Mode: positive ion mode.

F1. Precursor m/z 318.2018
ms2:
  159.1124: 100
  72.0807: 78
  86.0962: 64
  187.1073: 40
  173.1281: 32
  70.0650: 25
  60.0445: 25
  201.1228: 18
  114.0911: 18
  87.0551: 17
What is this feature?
[M+H]+ of C14H27N3O5; a weak lead is Ser-Val-Leu, CC(C)CC(NC(=O)C(NC(=O)C(N)CO)C(C)C)C(=O)O or something close to it. Class: Carboxylic acids and derivatives. Confidence 0.52. Retention 2.1 min.
Candidates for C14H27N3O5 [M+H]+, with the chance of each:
  Ser-Val-Ile, CCC(C)C(NC(=O)C(NC(=O)C(N)CO)C(C)C)C(=O)O, p=20%
  Ser-Val-Leu, CC(C)CC(NC(=O)C(NC(=O)C(N)CO)C(C)C)C(=O)O, p=15%
  Ser-Leu-Val, CC(C)CC(NC(=O)C(N)CO)C(=O)NC(C(=O)O)C(C)C, p=7%
  not listed, p=58%
Peak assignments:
  m/z 201.1228 C9H17N2O3+ loss of C5H11NO2
  m/z 187.1073 C8H15N2O3+ loss of C6H13NO2
  m/z 173.1281 C8H17N2O2+ loss of C6H11NO3
  m/z 159.1124 C7H15N2O2+ loss of C7H13NO3
  m/z 114.0911 C6H12NO+
  m/z 87.0551 C3H7N2O+
  m/z 86.0962 C5H12N+
  m/z 72.0807 C4H10N+
  m/z 70.0650 C4H8N+
  m/z 60.0445 C2H6NO+

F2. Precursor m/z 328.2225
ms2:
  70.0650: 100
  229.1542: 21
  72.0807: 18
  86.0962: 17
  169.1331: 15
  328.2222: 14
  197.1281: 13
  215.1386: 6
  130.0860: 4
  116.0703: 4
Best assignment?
[M+H]+ of C16H29N3O4; a weak lead is Diprotin B, CC(C)CC(NC(=O)C1CCCN1C(=O)C(N)C(C)C)C(=O)O or something close to it. Confidence 0.52. Retention 2.3 min.
Candidates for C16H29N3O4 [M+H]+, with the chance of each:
  Diprotin B, CC(C)CC(NC(=O)C1CCCN1C(=O)C(N)C(C)C)C(=O)O, p=30%
  CCC(C)C(NC(=O)C1CCCN1C(=O)C(N)C(C)C)C(=O)O, p=11%
  not listed, p=59%
Peak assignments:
  m/z 328.2222 precursor
  m/z 229.1542 C11H21N2O3+ loss of C5H9NO
  m/z 215.1386 C10H19N2O3+ loss of C6H11NO
  m/z 197.1281 C10H17N2O2+ loss of C6H13NO2
  m/z 169.1331 C9H17N2O+ loss of C7H13NO3
  m/z 130.0860 C6H12NO2+ loss of C10H18N2O2
  m/z 116.0703 C5H10NO2+
  m/z 86.0962 C5H12N+
  m/z 72.0807 C4H10N+
  m/z 70.0650 C4H8N+

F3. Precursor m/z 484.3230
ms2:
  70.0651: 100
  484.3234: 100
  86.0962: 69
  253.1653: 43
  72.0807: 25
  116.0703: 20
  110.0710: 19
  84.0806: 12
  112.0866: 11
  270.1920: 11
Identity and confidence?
Ion C22H42N7O5+, likely [M+H]+ of C22H41N7O5; structure open. This scan alone may not settle the call. Confidence 0.72. Retention 2.2 min.
Peak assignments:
  m/z 484.3234 precursor
  m/z 270.1920 C12H24N5O2+
  m/z 253.1653 C12H21N4O2+
  m/z 116.0703 C5H10NO2+
  m/z 112.0866 C5H10N3+
  m/z 110.0710 C5H8N3+
  m/z 86.0962 C5H12N+
  m/z 84.0806 C5H10N+
  m/z 72.0807 C4H10N+
  m/z 70.0651 C4H8N+

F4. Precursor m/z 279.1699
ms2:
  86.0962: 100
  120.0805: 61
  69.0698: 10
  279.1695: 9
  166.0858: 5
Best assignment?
[M+H]+ of C15H22N2O3; a weak lead is H-Leu-Phe-OH, CC(C)CC(N)C(=O)NC(Cc1ccccc1)C(=O)O or something close to it. Class: Carboxylic acids and derivatives. Confidence 0.53. Retention 2.2 min.
Candidates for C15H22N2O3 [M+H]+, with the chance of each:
  H-Leu-Phe-OH, CC(C)CC(N)C(=O)NC(Cc1ccccc1)C(=O)O, p=53%
  H-Ile-Phe, CCC(C)C(N)C(=O)NC(Cc1ccccc1)C(=O)O, p=6%
  not listed, p=41%
Peak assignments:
  m/z 279.1695 precursor
  m/z 166.0858 C9H12NO2+ loss of C6H11NO
  m/z 120.0805 C8H10N+ loss of C7H13NO3
  m/z 86.0962 C5H12N+ loss of C10H11NO3
  m/z 69.0698 C5H9+

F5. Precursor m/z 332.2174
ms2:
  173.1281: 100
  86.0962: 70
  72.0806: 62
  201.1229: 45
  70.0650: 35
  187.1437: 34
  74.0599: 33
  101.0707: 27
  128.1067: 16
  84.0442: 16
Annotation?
Ion C15H30N3O5+, likely [M+H]+ of C15H29N3O5; structure open. Confidence 0.97. Retention 2.1 min.
Candidates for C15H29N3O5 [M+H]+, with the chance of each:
  Thr-Val-Leu, CC(C)CC(NC(=O)C(NC(=O)C(N)C(C)O)C(C)C)C(=O)O, p=20%
  Thr-Val-Ile, CCC(C)C(NC(=O)C(NC(=O)C(N)C(C)O)C(C)C)C(=O)O, p=14%
  not listed, p=66%
Peak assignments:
  m/z 201.1229 C9H17N2O3+ loss of C6H13NO2
  m/z 187.1437 C9H19N2O2+ loss of C6H11NO3
  m/z 173.1281 C8H17N2O2+ loss of C7H13NO3
  m/z 128.1067 C7H14NO+
  m/z 101.0707 C4H9N2O+
  m/z 86.0962 C5H12N+
  m/z 84.0442 C4H6NO+
  m/z 74.0599 C3H8NO+
  m/z 72.0806 C4H10N+
  m/z 70.0650 C4H8N+

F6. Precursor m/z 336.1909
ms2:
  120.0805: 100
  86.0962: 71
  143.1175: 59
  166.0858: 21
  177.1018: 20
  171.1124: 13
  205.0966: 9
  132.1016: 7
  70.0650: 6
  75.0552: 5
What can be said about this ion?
[M+H]+ of C17H25N3O4; a weak lead is Gly-Leu-Phe, CC(C)CC(NC(=O)CN)C(=O)NC(Cc1ccccc1)C(=O)O or something close to it. Confidence 0.52. Retention 2.3 min.
Candidates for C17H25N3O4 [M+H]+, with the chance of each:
  Gly-Leu-Phe, CC(C)CC(NC(=O)CN)C(=O)NC(Cc1ccccc1)C(=O)O, p=29%
  Gly-Phe-Leu, CC(C)CC(NC(=O)C(Cc1ccccc1)NC(=O)CN)C(=O)O, p=5%
  Gly-Phe-Ile, CCC(C)C(NC(=O)C(Cc1ccccc1)NC(=O)CN)C(=O)O, p=5%
  Gly-Ile-Phe, CCC(C)C(NC(=O)CN)C(=O)NC(Cc1ccccc1)C(=O)O, p=5%
  not listed, p=56%
Peak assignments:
  m/z 205.0966 C11H13N2O2+ loss of C6H13NO2
  m/z 177.1018 C10H13N2O+ loss of C7H13NO3
  m/z 171.1124 C8H15N2O2+ loss of C9H11NO2
  m/z 166.0858 C9H12NO2+ loss of C8H14N2O2
  m/z 143.1175 C7H15N2O+ loss of C10H11NO3
  m/z 132.1016 C6H14NO2+
  m/z 120.0805 C8H10N+
  m/z 86.0962 C5H12N+
  m/z 75.0552 C2H7N2O+
  m/z 70.0650 C4H8N+

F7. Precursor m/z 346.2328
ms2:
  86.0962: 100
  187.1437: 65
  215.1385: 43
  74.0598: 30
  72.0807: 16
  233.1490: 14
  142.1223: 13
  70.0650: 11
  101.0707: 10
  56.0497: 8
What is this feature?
[M+H]+ of C16H31N3O5; a weak lead is Thr-Leu-Ile, CCC(C)C(NC(=O)C(CC(C)C)NC(=O)C(N)C(C)O)C(=O)O or something close to it. Confidence 0.52. Retention 2.3 min.
Candidates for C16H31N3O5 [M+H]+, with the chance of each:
  Thr-Ile-Ile, CCC(C)C(NC(=O)C(NC(=O)C(N)C(C)O)C(C)CC)C(=O)O, p=13%
  Thr-Ile-Leu, CCC(C)C(NC(=O)C(N)C(C)O)C(=O)NC(CC(C)C)C(=O)O, p=7%
  Thr-Leu-Ile, CCC(C)C(NC(=O)C(CC(C)C)NC(=O)C(N)C(C)O)C(=O)O, p=5%
  not listed, p=75%
Peak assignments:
  m/z 233.1490 C10H21N2O4+ loss of C6H11NO
  m/z 215.1385 C10H19N2O3+ loss of C6H13NO2
  m/z 187.1437 C9H19N2O2+ loss of C7H13NO3
  m/z 142.1223 C8H16NO+
  m/z 101.0707 C4H9N2O+
  m/z 86.0962 C5H12N+
  m/z 74.0598 C3H8NO+
  m/z 72.0807 C4H10N+
  m/z 70.0650 C4H8N+
  m/z 56.0497 C3H6N+

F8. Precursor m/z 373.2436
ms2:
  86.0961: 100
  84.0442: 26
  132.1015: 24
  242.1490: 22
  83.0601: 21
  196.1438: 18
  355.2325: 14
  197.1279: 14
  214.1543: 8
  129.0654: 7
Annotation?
[M+H]+ of C17H32N4O5; a weak lead is Gln-Leu-Ile, CCC(C)C(NC(=O)C(CC(C)C)NC(=O)C(N)CCC(N)=O)C(=O)O or something close to it. Confidence 0.52. Retention 2.3 min.
Candidates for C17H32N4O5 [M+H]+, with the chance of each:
  Gln-Ile-Leu, CCC(C)C(NC(=O)C(N)CCC(N)=O)C(=O)NC(CC(C)C)C(=O)O, p=8%
  Gln-Leu-Ile, CCC(C)C(NC(=O)C(CC(C)C)NC(=O)C(N)CCC(N)=O)C(=O)O, p=5%
  Gln-Leu-Leu, CC(C)CC(NC(=O)C(CC(C)C)NC(=O)C(N)CCC(N)=O)C(=O)O, p=5%
  not listed, p=82%
Peak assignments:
  m/z 355.2325 C17H31N4O4+ loss of H2O
  m/z 242.1490 C11H20N3O3+ loss of C6H13NO2
  m/z 214.1543 C10H20N3O2+ loss of C7H13NO3
  m/z 197.1279 C10H17N2O2+ loss of C7H16N2O3
  m/z 196.1438 C10H18N3O+ loss of C7H15NO4
  m/z 132.1015 C6H14NO2+
  m/z 129.0654 C5H9N2O2+
  m/z 86.0961 C5H12N+
  m/z 84.0442 C4H6NO+
  m/z 83.0601 C4H7N2+

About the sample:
Organism or sample type: Mus musculus
Acquired on: Q Exactive
Material: stomach tissue
Health: uninfected
Time: 89 days
Stomach position: left
Method: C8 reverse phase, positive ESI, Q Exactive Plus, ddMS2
Project: Mice GIMap Stomach Positive
Repository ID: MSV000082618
